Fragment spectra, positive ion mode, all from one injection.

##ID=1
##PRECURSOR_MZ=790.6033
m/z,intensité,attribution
732.5538,100,C40H79NO8P+
605.5425,33,
649.5187,26,
184.0733,15,C5H15NO4P+
604.5384,5,C37H70N3O3+
603.5359,3,
Interpretation: Best ion formula, uncertain: C42H85N3O8P+. This ion alone may not settle the call. Observed at 375 s.

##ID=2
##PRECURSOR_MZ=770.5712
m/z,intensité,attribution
770.5644,100,C43H81NO8P+ (precursor)
627.5316,25,C41H71O4+
184.0723,14,C5H15NO4P+
711.4343,6,
573.4852,5,C37H65O4+
591.4982,3,C37H67O5+
753.5416,3,C43H78O8P+
337.2740,2,C21H37O3+
311.2580,2,C19H35O3+
581.5392,1,
162.9544,1,
629.5463,1,
Interpretation: Best ion formula, uncertain: C43H81NO8P+. Observed at 374 s.

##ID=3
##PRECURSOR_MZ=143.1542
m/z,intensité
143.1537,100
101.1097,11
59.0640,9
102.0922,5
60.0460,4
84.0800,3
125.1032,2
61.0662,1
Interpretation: Best ion formula, uncertain: C8H19N2+. This scan alone may not settle the call. Observed at 332 s.

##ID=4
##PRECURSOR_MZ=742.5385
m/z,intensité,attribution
742.5386,100,C41H77NO8P+ (precursor)
599.5052,97,C39H67O4+
725.5132,16,C41H74O8P+
601.5172,9,C39H69O4+
627.5370,8,
313.2738,7,C19H37O3+
184.0718,6,
Interpretation: Best ion formula, uncertain: C41H77NO8P+. Observed at 351 s.

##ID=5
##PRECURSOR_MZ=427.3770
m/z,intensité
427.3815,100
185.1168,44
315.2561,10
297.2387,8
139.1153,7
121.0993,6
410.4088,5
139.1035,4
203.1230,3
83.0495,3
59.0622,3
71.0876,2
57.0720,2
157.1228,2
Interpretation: By mass alone: 83.0495 C5H7O+. Ranked ion formulas (unconfirmed): C26H51O4+, score 0.15. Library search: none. Observed at 335 s.

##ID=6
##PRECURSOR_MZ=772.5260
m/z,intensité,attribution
772.5297,100,C45H75NO7P+ (precursor)
385.2733,33,
388.2597,17,C20H39NO4P+
339.2886,13,C21H39O3+
631.5054,12,
508.2796,3,C27H43NO6P+
336.2885,2,C21H38NO2+
754.5180,1,C45H73NO6P+
587.5400,1,
434.2669,1,
290.2854,1,
462.3005,1,
Interpretation: Likely the lipid PE O-40:9 (C45H74NO7P, [M+H]+). Observed at 378 s.

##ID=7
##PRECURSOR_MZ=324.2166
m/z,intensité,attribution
324.2169,100,C18H30NO4+ (precursor)
149.0234,94,C8H5O3+
279.1590,68,C16H23O4+
205.0862,38,
121.0258,5,
86.0971,4,
279.0941,3,
307.2708,2,
289.1298,2,
223.1063,2,
Interpretation: Best ion formula, uncertain: C18H30NO4+. This scan alone may not settle the call. Observed at 317 s.

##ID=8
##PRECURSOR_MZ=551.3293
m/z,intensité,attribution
551.3278,100,C34H48O4P+ (precursor)
439.2026,56,C26H32O4P+
495.2656,41,C30H40O4P+
383.1410,20,C22H24O4P+
327.0767,11,C18H16O4P+
469.3268,1,
Interpretation: [M+H]+ of C34H47O4P; best candidate, uncertain: bis(2,4-ditert-butylphenyl) phenyl phosphate, CC(C)(C)c1ccc(OP(=O)(Oc2ccccc2)Oc2ccc(C(C)(C)C)cc2C(C)(C)C)c(C(C)(C)C)c1. Observed at 341 s.
Chance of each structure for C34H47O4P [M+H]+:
- 0.55 bis(2,4-ditert-butylphenyl) phenyl phosphate, CC(C)(C)c1ccc(OP(=O)(Oc2ccccc2)Oc2ccc(C(C)(C)C)cc2C(C)(C)C)c(C(C)(C)C)c1
- 0.45 not listed

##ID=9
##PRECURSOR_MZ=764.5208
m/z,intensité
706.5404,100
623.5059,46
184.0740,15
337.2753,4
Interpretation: Best ion formula, uncertain: C43H75NO8P+. Observed at 366 s.

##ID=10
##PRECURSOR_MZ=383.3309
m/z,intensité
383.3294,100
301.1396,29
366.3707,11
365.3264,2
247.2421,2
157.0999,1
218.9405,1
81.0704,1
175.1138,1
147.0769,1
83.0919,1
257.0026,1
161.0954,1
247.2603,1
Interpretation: Best ion formula, uncertain: C27H43O+. The call may need more than this one scan. Observed at 327 s.

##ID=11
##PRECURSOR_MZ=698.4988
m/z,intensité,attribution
698.4993,100,C42H68NO7+ (precursor)
681.4708,76,C42H65O7+
547.3964,62,C33H55O6+
413.3266,32,C24H45O5+
529.3915,19,C33H53O5+
267.2664,9,C18H35O+
119.0853,9,C9H11+
395.3126,3,
680.5444,2,
Interpretation: Best ion formula, uncertain: C42H68NO7+. Observed at 353 s.
Chance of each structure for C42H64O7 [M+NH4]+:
- 0.23 CCCCCCCCCCCCCCCCCC(=O)OCC(O)C1OC(c2ccc(C)c(C)c2)OC2COC(c3ccc(C)c(C)c3)OC21
- 0.77 not listed

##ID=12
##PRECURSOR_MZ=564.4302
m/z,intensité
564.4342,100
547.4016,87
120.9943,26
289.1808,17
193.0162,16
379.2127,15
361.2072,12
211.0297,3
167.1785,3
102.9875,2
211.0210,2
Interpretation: Ranked ion formulas (unconfirmed): C30H62NO6S+, score 0.45. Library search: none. Observed at 355 s.

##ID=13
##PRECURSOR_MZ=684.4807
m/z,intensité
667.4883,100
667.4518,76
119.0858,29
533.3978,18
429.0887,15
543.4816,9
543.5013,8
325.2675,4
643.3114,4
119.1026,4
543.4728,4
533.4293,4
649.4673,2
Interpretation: Precursor loses NH3 to 667.4518. By mass alone: 119.0858 C9H11+. No confident formula. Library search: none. Observed at 351 s.

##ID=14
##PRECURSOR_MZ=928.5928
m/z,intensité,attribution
651.5352,100,
928.5810,35,C49H87NO13P+ (precursor)
911.5654,20,C49H84O13P+
Interpretation: A weak lead: PI 40:6, C49H83O13P, [M+NH4]+. Observed at 349 s.

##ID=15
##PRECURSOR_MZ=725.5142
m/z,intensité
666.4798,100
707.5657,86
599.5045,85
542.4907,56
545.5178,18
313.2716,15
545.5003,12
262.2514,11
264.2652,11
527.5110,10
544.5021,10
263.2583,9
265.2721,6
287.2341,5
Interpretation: Likely formula C41H73O8P ([M+H]+, ion C41H74O8P+). Observed at 351 s.

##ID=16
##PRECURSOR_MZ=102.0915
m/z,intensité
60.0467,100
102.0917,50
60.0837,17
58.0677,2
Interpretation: Best ion formula, uncertain: C5H12NO+. Observed at 327 s.

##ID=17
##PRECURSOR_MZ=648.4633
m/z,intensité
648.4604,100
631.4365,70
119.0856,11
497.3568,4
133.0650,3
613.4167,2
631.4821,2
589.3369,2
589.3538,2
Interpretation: Precursor loses NH3 to 631.4365. By mass alone: 119.0856 C9H11+. No confident formula. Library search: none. Observed at 322 s.

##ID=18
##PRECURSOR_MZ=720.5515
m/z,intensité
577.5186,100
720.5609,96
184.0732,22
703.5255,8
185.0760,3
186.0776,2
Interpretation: Ranked ion formulas (unconfirmed): C41H74N3O7+, score 0.29. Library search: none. Observed at 378 s.

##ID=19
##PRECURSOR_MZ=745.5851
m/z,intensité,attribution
745.5847,100,C41H82N2O7P+ (precursor)
602.5212,26,
184.0723,20,C5H15NO4P+
308.2945,13,C20H38NO+
728.5569,10,C41H79NO7P+
601.5176,2,
727.5696,1,C41H80N2O6P+
727.6058,1,
Interpretation: Best ion formula, uncertain: C41H82N2O7P+. This scan alone may not settle the call. Observed at 353 s.

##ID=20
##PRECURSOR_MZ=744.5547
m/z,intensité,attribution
744.5528,100,C41H79NO8P+ (precursor)
601.5176,40,C39H69O4+
184.0723,16,C5H15NO4P+
603.5294,5,
727.5288,4,C41H76O8P+
339.2893,2,C21H39O3+
Interpretation: Best ion formula, uncertain: C41H79NO8P+. Class: Glycerophospholipids. Observed at 358 s.

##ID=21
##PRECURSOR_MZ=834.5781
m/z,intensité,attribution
649.5170,100,C43H69O4+
736.6068,95,C44H82NO7+
754.6170,28,C44H84NO8+
574.5535,20,C38H72NO2+
262.2526,10,C18H32N+
556.5474,8,
752.5146,4,C42H74NO8S+
592.5678,4,
816.5625,3,
184.0718,2,
207.9967,2,
776.5781,2,
Interpretation: Likely the lipid SHexCer 38:2;O2 (C44H83NO11S, [M+H]+). Observed at 346 s.

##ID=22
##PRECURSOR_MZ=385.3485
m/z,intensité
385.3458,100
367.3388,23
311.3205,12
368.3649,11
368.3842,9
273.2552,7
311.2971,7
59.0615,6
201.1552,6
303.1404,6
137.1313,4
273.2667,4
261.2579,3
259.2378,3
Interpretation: Composition C27H45O+; not identified further. This scan alone may not settle the call. Observed at 319 s.

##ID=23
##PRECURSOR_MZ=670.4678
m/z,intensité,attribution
653.4415,100,C40H61O7+
670.4680,49,C40H64NO7+ (precursor)
119.0855,20,C9H11+
533.3683,6,
519.3657,6,C31H51O6+
385.2955,3,
413.3259,2,
Interpretation: Likely formula C40H60O7 ([M+NH4]+, ion C40H64NO7+). Observed at 326 s.
Chance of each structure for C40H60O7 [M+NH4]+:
- 0.30 CCCCCCCCCCCCCCCCCC(=O)OCC(O)C1OC(c2ccc(C)cc2)OC2COC(c3ccc(C)cc3)OC21
- 0.03 CCCCCCCCCCCCCCCCCC(=O)OCC(O)C1OC(c2ccc(C)c(C)c2)OC2COC(c3ccccc3)OC21 (in silico)
- 0.03 CCCCCCCCCCCCCCCC(=O)OCC(O)C1OC(c2ccc(CC)cc2)OC2COC(c3ccc(CC)cc3)OC21 (in silico)
- 0.64 not listed

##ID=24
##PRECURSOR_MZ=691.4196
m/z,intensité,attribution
413.2653,100,C24H38NaO4+
691.4155,45,C40H60NaO8+ (precursor)
301.1398,29,C16H22NaO4+
576.5134,3,
Interpretation: Best ion formula, uncertain: C40H60NaO8+. Observed at 318 s.

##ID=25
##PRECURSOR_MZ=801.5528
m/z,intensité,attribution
801.5533,100,C48H73N4O6+ (precursor)
219.1739,88,C15H23O+
784.5264,20,C48H70N3O6+
728.4662,3,
203.1426,2,
Interpretation: [M+NH4]+ of C48H69N3O6; best candidate, uncertain: Irganox 3114, CC(C)(C)c1cc(Cn2c(=O)n(Cc3cc(C(C)(C)C)c(O)c(C(C)(C)C)c3)c(=O)n(Cc3cc(C(C)(C)C)c(O)c(C(C)(C)C)c3)c2=O)cc(C(C)(C)C)c1O. Observed at 329 s.
Chance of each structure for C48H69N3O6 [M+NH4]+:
- 0.65 Irganox 3114, CC(C)(C)c1cc(Cn2c(=O)n(Cc3cc(C(C)(C)C)c(O)c(C(C)(C)C)c3)c(=O)n(Cc3cc(C(C)(C)C)c(O)c(C(C)(C)C)c3)c2=O)cc(C(C)(C)C)c1O
- 0.35 not listed

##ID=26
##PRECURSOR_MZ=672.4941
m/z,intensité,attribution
672.4983,100,C37H71NO7P+ (precursor)
285.2398,21,
311.2572,13,C19H35O3+
531.4713,13,
388.2622,11,C20H39NO4P+
362.2399,6,
509.4608,3,C35H59NO+•
654.4860,2,C37H69NO6P+
427.3066,2,
434.2693,2,
290.2845,1,C20H36N+
670.3477,1,
308.2291,1,
283.2270,1,C17H31O3+
Interpretation: Composition C37H71NO7P+; not identified further. Observed at 363 s.

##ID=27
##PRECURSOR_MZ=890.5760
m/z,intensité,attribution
613.5273,100,
890.5826,40,C46H85NO13P+ (precursor)
873.5689,35,C46H84NO12P+•
610.3225,14,
828.4917,14,
612.5457,11,C37H75NO3P+
808.5183,10,
611.5423,8,
Interpretation: Best ion formula, uncertain: C46H85NO13P+. This ion alone may not settle the call. Observed at 337 s.

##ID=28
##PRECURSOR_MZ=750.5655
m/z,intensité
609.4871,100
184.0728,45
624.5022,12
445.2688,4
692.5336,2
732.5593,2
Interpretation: Ranked ion formulas (unconfirmed): C47H76NO6+, score 0.22. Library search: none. Observed at 359 s.

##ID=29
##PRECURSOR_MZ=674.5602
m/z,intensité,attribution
674.5576,100,C38H76NO8+ (precursor)
512.5015,94,C32H66NO3+
494.4959,64,C32H64NO2+
284.2967,9,
657.5192,9,
302.3054,5,C18H40NO2+
309.2379,4,
184.0769,3,
656.5349,3,
266.2933,2,
143.1575,2,
499.3991,2,
266.2815,2,
583.4676,2,
Interpretation: A weak lead: HexCer 32:0;O2, C38H75NO8, [M+H]+. Observed at 348 s.

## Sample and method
Source: Mus musculus
Sample metadata: strain: C57BL/6; treatment: control diet; time: 16 weeks of age; material: sciatic nerve
Data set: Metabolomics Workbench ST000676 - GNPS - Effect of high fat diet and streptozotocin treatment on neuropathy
